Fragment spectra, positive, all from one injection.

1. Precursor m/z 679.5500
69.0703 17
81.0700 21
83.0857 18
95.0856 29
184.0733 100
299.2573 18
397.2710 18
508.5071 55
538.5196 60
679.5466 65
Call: By mass alone: 95.0856 C7H11+, 83.0857 C6H11+, 81.0700 C6H9+, 69.0703 C5H9+. It comes off at 5.3 min.

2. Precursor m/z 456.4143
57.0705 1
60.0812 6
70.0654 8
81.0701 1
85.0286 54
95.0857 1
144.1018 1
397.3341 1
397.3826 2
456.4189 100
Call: By mass alone: 85.0286 C4H5O2+, 70.0654 C4H8N+, 60.0812 C3H10N+. Commonly read as 85.0286 (the acylcarnitine marker), though other structures fit. Formula candidates: C26H54N3O3+ (score 0.10, explains 83%). It comes off at 6.0 min.

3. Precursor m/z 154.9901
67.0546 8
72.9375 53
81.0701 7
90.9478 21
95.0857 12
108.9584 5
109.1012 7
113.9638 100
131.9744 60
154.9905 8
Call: Reads as inorganic or metal-containing ion. Estimated probability 0.80. It comes off at 5.5 min.

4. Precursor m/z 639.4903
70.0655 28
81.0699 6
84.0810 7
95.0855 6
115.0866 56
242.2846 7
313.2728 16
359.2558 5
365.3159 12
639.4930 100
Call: By mass alone: 115.0866 C5H11N2O+, 95.0855 C7H11+, 84.0810 C5H10N+, 81.0699 C6H9+, 70.0655 C4H8N+. Commonly read as 70.0655 (proline immonium), though other structures fit. Formula candidates: C34H68N2NaO7+ (score 0.09, explains 86%). It comes off at 5.2 min.

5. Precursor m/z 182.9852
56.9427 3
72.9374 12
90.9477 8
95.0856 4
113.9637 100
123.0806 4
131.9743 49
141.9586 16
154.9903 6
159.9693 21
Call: Reads as inorganic or metal-containing ion. Estimated probability 0.80. It comes off at 5.3 min.

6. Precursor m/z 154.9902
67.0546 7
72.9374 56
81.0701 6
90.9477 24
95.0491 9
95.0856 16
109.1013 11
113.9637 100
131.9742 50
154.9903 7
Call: Reads as inorganic or metal-containing ion. Estimated probability 0.80. It comes off at 5.1 min.

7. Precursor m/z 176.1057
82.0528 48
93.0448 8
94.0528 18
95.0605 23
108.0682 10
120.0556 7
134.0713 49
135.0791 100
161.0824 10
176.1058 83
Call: Unknown. It comes off at 5.8 min.

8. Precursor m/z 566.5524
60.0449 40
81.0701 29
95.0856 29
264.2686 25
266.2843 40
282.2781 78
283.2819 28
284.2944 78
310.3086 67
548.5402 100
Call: A weak lead: Cer 36:1;O2, C36H71NO3, [M+H]+. Estimated probability 0.60. It comes off at 6.1 min.
Assigned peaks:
- 60.0449 C2H6NO+
- 81.0701 C6H9+
- 95.0856 C7H11+
- 264.2686 C18H34N+
- 266.2843 C18H36N+
- 282.2781 C18H36NO+
- 284.2944 C18H38NO+
- 548.5402 C36H70NO2+ (H2O lost)

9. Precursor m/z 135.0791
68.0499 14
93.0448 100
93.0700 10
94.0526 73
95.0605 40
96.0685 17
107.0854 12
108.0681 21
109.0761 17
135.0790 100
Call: Neutral losses: HCN to 108.0681, CO to 107.0854. By mass alone: 107.0854 C8H11+, 95.0605 C5H7N2+, 93.0700 C7H9+, 93.0448 C5H5N2+, 68.0499 C4H6N+. It comes off at 6.0 min.

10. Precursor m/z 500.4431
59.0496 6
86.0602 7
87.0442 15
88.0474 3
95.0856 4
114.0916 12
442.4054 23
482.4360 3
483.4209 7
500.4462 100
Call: Ion C33H58NO2+, likely [M+H]+ of C33H57NO2; structure open. This scan alone may not settle the call. Estimated probability 0.73. It comes off at 6.1 min.
Assigned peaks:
- 59.0496 C3H7O+
- 86.0602 C4H8NO+
- 87.0442 C4H7O2+
- 95.0856 C7H11+
- 114.0916 C6H12NO+
- 442.4054 C30H52NO+ (C3H6O lost)
- 482.4360 C33H56NO+ (H2O lost)
- 483.4209 C33H55O2+ (NH3 lost)
- 500.4462 C33H58NO2+ precursor

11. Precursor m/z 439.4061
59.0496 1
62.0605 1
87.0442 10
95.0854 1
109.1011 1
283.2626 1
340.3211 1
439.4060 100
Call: By mass alone: 109.1011 C8H13+, 87.0442 C4H7O2+, 62.0605 C2H8NO+, 59.0496 C3H7O+. It comes off at 5.8 min.

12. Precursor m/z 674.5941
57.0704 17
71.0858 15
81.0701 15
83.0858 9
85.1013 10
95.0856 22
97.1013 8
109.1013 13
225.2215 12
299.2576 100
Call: Best ion formula, uncertain: C39H80NO7+. It comes off at 5.9 min.
Assigned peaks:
- 57.0704 C4H9+
- 71.0858 C5H11+
- 81.0701 C6H9+
- 83.0858 C6H11+
- 85.1013 C6H13+
- 95.0856 C7H11+
- 97.1013 C7H13+
- 109.1013 C8H13+
- 225.2215 C15H29O+
- 299.2576 C18H35O3+

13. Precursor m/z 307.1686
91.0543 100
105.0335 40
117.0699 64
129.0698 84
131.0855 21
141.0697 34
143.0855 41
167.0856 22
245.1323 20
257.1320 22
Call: Ion C21H23O2+, likely [M+H]+ of C21H22O2; structure open. Estimated probability 0.75. It comes off at 5.4 min.
Assigned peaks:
- 91.0543 C7H7+
- 105.0335 C7H5O+
- 117.0699 C9H9+ (C12H14O2 lost)
- 129.0698 C10H9+ (C11H14O2 lost)
- 131.0855 C10H11+ (C11H12O2 lost)
- 141.0697 C11H9+ (C10H14O2 lost)
- 143.0855 C11H11+ (C10H12O2 lost)
- 167.0856 C13H11+ (C8H12O2 lost)
- 245.1323 C19H17+ (C2H6O2 lost)
- 257.1320 C20H17+ (CH6O2 lost)

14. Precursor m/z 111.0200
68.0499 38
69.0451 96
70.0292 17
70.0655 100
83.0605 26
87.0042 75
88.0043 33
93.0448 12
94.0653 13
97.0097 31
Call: Not annotated. It comes off at 6.0 min.

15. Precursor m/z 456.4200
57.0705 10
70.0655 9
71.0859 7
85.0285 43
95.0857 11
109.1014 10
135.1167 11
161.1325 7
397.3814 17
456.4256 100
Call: By mass alone: 161.1325 C12H17+, 135.1167 C10H15+, 109.1014 C8H13+, 95.0857 C7H11+, 85.0285 C4H5O2+, 71.0859 C5H11+, 70.0655 C4H8N+, 57.0705 C4H9+. Commonly read as 70.0655 (proline immonium), though other structures fit. It comes off at 5.3 min.

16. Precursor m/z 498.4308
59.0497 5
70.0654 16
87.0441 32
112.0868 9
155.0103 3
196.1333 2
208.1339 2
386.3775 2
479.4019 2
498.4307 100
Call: Formula candidates: C33H56NO2+ (score 0.67, explains 70%). If C33H56NO2+: fragment formulas: 386.3775 C27H48N+, 208.1339 C12H18NO2+, 196.1333 C11H18NO2+, 87.0441 C4H7O2+, 70.0654 C4H8N+, 59.0497 C3H7O+. It comes off at 5.5 min.

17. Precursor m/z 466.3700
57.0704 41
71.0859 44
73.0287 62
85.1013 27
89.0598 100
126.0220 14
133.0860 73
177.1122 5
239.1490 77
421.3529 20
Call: Best ion formula, uncertain: C24H52NO7+. This scan alone may not settle the call. Estimated probability 0.68. It comes off at 5.9 min.
Assigned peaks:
- 57.0704 C4H9+
- 71.0859 C5H11+
- 73.0287 C3H5O2+
- 85.1013 C6H13+
- 239.1490 C10H23O6+
- 421.3529 C23H49O6+ (CH3NO lost)
Ranked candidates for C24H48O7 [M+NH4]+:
- CCCCCCCCCCCCCC(=O)OCCOCCOCCOCCOCCO: 0.04
- CCCCCCCCCCCCCOCCOCCOCCOCCOCCOC=O (in silico): 0.04
- CCCCCCCCCCCCOCCOCCOCCOCCOCCOC(C)=O: 0.03
- other: 0.89

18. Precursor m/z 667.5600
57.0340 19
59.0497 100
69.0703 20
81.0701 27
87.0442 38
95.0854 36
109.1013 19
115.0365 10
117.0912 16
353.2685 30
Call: By mass alone: 109.1013 C8H13+, 95.0854 C7H11+, 87.0442 C4H7O2+, 81.0701 C6H9+, 69.0703 C5H9+, 59.0497 C3H7O+, 57.0340 C3H5O+. Formula candidates: C39H75N2O6+ (score 0.21, explains 96%). It comes off at 6.1 min.

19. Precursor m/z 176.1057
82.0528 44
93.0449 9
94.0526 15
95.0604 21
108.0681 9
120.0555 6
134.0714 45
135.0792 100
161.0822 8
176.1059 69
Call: By mass alone: 120.0555 C6H6N3+. It comes off at 6.0 min.

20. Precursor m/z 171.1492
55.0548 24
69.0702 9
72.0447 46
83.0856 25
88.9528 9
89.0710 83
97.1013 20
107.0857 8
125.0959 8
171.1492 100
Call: Ion C9H19N2O+, likely [M+H]+ of C9H18N2O; structure open. Estimated probability 0.88. It comes off at 5.1 min.
Assigned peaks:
- 55.0548 C4H7+ (C5H12N2O lost)
- 69.0702 C5H9+ (C4H10N2O lost)
- 72.0447 C3H6NO+ (C6H13N lost)
- 83.0856 C6H11+ (C3H8N2O lost)
- 89.0710 C3H9N2O+ (C6H10 lost)
- 97.1013 C7H13+ (C2H6N2O lost)
- 107.0857 C8H11+ (CH8N2O lost)
- 125.0959 C8H13O+ (CH6N2 lost)
- 171.1492 C9H19N2O+ precursor
Ranked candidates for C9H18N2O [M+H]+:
- 3-Cyclohexyl-1,1-dimethylurea, CN(C)C(=O)NC1CCCCC1: 0.24
- other: 0.76

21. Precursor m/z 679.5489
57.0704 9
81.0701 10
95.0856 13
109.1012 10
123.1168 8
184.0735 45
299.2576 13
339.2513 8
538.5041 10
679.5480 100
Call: By mass alone: 123.1168 C9H15+, 109.1012 C8H13+, 95.0856 C7H11+, 81.0701 C6H9+, 57.0704 C4H9+. It comes off at 5.7 min.

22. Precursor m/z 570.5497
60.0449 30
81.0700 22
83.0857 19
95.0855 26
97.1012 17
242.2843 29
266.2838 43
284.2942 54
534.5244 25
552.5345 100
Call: By mass alone: 97.1012 C7H13+, 95.0855 C7H11+, 83.0857 C6H11+, 81.0700 C6H9+, 60.0449 C2H6NO+. It comes off at 5.4 min.

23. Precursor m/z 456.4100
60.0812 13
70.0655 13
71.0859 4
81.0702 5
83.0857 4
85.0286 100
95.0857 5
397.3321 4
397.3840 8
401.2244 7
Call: By mass alone: 85.0286 C4H5O2+, 70.0655 C4H8N+, 60.0812 C3H10N+. Commonly read as 85.0286 (the acylcarnitine marker), though other structures fit. It comes off at 5.8 min.

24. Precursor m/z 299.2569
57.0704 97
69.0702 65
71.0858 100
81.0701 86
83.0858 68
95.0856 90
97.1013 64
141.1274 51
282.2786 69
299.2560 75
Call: By mass alone: 97.1013 C7H13+, 95.0856 C7H11+, 83.0858 C6H11+, 81.0701 C6H9+, 71.0858 C5H11+, 69.0702 C5H9+, 57.0704 C4H9+. It comes off at 5.1 min.

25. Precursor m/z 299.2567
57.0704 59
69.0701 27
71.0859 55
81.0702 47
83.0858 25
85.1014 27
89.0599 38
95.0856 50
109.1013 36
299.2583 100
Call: Probably MG 15:0, C18H36O4, as [M+H-H2O]+. Estimated probability 0.80. It comes off at 5.7 min.
Assigned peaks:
- 57.0704 C4H9+
- 69.0701 C5H9+
- 71.0859 C5H11+
- 81.0702 C6H9+
- 83.0858 C6H11+
- 85.1014 C6H13+
- 95.0856 C7H11+
- 109.1013 C8H13+ (C10H22O3 lost)
- 299.2583 C18H35O3+ precursor

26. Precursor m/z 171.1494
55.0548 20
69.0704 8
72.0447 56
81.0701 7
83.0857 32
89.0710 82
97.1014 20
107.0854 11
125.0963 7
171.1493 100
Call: Ion C9H19N2O+, likely [M+H]+ of C9H18N2O; structure open. Estimated probability 0.89. It comes off at 5.3 min.
Assigned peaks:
- 55.0548 C4H7+ (C5H12N2O lost)
- 69.0704 C5H9+ (C4H10N2O lost)
- 72.0447 C3H6NO+ (C6H13N lost)
- 81.0701 C6H9+ (C3H10N2O lost)
- 83.0857 C6H11+ (C3H8N2O lost)
- 89.0710 C3H9N2O+ (C6H10 lost)
- 97.1014 C7H13+ (C2H6N2O lost)
- 107.0854 C8H11+ (CH8N2O lost)
- 125.0963 C8H13O+ (CH6N2 lost)
- 171.1493 C9H19N2O+ precursor
Ranked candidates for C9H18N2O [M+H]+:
- 3-Cyclohexyl-1,1-dimethylurea, CN(C)C(=O)NC1CCCCC1: 0.24
- other: 0.76

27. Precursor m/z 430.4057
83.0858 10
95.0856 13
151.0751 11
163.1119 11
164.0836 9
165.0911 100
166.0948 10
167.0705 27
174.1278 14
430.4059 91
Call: By mass alone: 174.1278 C12H16N+, 95.0856 C7H11+, 83.0858 C6H11+. It comes off at 5.9 min.

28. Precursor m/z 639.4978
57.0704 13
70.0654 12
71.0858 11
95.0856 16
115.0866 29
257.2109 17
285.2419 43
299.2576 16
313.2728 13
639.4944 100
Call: By mass alone: 115.0866 C5H11N2O+, 95.0856 C7H11+, 71.0858 C5H11+, 70.0654 C4H8N+, 57.0704 C4H9+. Commonly read as 70.0654 (proline immonium), though other structures fit. It comes off at 5.6 min.

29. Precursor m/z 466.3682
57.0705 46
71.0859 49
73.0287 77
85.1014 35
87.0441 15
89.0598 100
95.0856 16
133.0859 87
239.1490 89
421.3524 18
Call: By mass alone: 95.0856 C7H11+, 89.0598 C4H9O2+, 87.0441 C4H7O2+, 85.1014 C6H13+, 73.0287 C3H5O2+, 71.0859 C5H11+, 57.0705 C4H9+. Commonly read as 89.0598 (polyethylene glycol unit), though other structures fit. It comes off at 6.0 min.

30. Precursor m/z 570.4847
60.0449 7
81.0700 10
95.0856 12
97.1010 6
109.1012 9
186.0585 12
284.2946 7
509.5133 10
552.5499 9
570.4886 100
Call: By mass alone: 109.1012 C8H13+, 97.1010 C7H13+, 95.0856 C7H11+, 81.0700 C6H9+, 60.0449 C2H6NO+. It comes off at 6.0 min.

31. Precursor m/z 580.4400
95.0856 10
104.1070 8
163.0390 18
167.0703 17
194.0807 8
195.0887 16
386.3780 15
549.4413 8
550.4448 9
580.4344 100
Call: By mass alone: 104.1070 C5H14NO+, 95.0856 C7H11+. Commonly read as 104.1070 (choline), though other structures fit. It comes off at 5.6 min.

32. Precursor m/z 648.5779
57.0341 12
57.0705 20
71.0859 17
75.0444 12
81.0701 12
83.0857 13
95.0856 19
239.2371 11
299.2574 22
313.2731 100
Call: By mass alone: 95.0856 C7H11+, 83.0857 C6H11+, 81.0701 C6H9+, 75.0444 C3H7O2+, 71.0859 C5H11+, 57.0705 C4H9+, 57.0341 C3H5O+. Formula candidates: C37H78NO7+ (score 0.45, explains 97%). It comes off at 5.8 min.

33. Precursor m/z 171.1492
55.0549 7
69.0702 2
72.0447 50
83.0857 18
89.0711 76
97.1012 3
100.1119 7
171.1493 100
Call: Ion C9H19N2O+, likely [M+H]+ of C9H18N2O; structure open. Estimated probability 0.89. It comes off at 5.8 min.
Assigned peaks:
- 55.0549 C4H7+ (C5H12N2O lost)
- 72.0447 C3H6NO+ (C6H13N lost)
- 83.0857 C6H11+ (C3H8N2O lost)
- 89.0711 C3H9N2O+ (C6H10 lost)
- 97.1012 C7H13+ (C2H6N2O lost)
- 100.1119 C6H14N+ (C3H5NO lost)
- 171.1493 C9H19N2O+ precursor
Ranked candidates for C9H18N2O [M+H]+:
- 3-Cyclohexyl-1,1-dimethylurea, CN(C)C(=O)NC1CCCCC1: 0.28
- other: 0.72

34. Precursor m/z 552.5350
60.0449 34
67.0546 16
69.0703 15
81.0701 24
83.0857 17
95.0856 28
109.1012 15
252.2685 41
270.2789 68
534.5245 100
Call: A weak lead: Cer 35:1;O2, C35H69NO3, [M+H]+. Estimated probability 0.54. It comes off at 5.7 min.
Assigned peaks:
- 60.0449 C2H6NO+
- 67.0546 C5H7+
- 69.0703 C5H9+
- 81.0701 C6H9+
- 83.0857 C6H11+
- 95.0856 C7H11+
- 109.1012 C8H13+
- 252.2685 C17H34N+
- 270.2789 C17H36NO+
- 534.5245 C35H68NO2+ (H2O lost)

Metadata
Acquired on: Q Exactive
Method: C18 positive ESI, Q Exactive
Run type: blank
Data set: Amerindians UrbanizationGradient
Keywords: feces, urine, skin, urban
